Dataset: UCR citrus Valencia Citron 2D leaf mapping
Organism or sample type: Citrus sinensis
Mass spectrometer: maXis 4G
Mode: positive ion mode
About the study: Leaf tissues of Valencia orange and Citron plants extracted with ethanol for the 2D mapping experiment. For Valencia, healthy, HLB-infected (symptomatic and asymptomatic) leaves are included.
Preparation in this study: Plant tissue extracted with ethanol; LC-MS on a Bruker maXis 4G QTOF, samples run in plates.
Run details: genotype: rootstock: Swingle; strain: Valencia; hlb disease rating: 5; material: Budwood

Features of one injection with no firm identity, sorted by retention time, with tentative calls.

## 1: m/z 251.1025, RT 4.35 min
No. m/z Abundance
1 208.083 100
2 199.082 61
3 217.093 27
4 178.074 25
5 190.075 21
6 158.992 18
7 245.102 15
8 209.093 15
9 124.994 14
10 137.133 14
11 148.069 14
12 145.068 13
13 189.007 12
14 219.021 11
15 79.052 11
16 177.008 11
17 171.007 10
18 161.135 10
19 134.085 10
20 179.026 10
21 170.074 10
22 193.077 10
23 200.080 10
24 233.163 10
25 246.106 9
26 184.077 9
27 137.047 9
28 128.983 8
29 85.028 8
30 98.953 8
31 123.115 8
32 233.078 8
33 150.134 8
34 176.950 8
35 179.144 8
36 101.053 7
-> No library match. Candidate ion formulas, none certain: C12H15N2O4+ 0.18. Mass differences fit C2H2O to 209.093. By mass alone: 137.133 C10H17+.

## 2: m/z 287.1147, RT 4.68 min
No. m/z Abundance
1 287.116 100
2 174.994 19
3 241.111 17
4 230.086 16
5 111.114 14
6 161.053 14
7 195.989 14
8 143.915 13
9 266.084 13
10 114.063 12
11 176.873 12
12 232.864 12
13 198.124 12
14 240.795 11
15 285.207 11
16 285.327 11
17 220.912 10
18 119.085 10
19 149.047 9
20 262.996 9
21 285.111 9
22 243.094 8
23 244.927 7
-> The ion is C17H16N2NaO+. This ion alone may not settle the call. Much of the strong signal is not assigned to this ion.

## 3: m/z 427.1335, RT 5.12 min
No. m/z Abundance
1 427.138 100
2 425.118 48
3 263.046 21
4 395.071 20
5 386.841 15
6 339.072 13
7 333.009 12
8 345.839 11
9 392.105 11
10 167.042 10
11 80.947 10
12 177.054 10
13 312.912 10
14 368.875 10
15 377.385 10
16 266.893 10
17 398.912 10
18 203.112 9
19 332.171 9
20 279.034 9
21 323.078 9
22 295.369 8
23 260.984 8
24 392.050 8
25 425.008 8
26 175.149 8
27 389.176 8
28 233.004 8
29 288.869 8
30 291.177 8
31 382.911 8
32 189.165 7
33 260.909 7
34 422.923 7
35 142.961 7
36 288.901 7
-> The ion is C21H24NaO8+. This ion alone may not settle the call.

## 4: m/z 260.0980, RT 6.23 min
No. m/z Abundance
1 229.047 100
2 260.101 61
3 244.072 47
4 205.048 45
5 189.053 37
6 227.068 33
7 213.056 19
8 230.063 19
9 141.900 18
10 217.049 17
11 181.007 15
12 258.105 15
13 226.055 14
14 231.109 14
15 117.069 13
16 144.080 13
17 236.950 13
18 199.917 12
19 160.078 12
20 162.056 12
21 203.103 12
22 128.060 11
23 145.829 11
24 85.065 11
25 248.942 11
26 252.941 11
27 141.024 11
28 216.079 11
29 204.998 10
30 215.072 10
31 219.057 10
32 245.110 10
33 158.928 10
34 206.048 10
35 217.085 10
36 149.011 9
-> Tentative composition C15H15O4+. What was isolated is the M+1 isotope of that ion. Confidence 0.63.

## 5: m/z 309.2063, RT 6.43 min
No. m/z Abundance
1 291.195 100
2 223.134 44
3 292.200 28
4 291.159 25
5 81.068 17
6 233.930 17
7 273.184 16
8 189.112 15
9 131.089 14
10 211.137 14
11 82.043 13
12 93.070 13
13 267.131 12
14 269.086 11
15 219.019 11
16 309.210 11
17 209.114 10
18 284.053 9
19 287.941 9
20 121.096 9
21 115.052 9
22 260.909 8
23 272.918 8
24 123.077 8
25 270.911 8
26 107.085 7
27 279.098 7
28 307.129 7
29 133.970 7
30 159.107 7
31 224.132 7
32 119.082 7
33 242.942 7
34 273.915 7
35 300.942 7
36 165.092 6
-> Tentative composition C18H29O4+.

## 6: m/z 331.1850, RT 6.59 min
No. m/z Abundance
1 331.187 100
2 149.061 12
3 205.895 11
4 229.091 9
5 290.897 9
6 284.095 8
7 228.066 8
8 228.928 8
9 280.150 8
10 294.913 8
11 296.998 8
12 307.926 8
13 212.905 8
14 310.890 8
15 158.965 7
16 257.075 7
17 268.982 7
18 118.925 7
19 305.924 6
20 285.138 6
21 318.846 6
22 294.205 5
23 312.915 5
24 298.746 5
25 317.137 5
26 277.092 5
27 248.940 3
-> Tentative composition C18H28NaO4+. This ion alone may not settle the call.

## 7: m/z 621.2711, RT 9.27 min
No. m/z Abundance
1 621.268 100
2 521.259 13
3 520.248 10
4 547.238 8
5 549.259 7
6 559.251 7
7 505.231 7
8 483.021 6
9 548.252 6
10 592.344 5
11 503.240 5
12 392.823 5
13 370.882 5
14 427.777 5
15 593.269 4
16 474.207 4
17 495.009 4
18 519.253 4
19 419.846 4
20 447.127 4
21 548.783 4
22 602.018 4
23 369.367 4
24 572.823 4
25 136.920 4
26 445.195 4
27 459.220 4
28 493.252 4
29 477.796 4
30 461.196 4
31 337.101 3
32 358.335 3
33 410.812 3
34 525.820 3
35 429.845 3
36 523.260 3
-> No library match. No confident formula. Mass differences fit CO to 593.269, C6H10O5 to 459.220.
